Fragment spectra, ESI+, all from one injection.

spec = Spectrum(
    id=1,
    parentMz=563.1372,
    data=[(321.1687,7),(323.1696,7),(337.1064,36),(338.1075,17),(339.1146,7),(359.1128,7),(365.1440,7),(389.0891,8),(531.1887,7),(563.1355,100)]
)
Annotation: Formula: undetermined. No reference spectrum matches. It comes off at 152 s.

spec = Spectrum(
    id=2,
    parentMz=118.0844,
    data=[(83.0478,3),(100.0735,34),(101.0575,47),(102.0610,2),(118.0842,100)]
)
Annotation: Mass differences fit NH3 to 101.0575, H2O to 100.0735. Formula: undetermined. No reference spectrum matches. It comes off at 14 s.

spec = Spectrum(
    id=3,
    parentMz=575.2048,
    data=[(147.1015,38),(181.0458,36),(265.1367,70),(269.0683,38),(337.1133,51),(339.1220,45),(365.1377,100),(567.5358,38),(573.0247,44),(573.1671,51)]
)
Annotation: Best ion formula, uncertain: C27H36NaO12+. This scan alone may not settle the call. It comes off at 158 s.

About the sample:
Organism: Homo sapiens
Mass spectrometer: maXis
Material: feces
Clinical group: healthy
Title: DrugMetabolism
Accession: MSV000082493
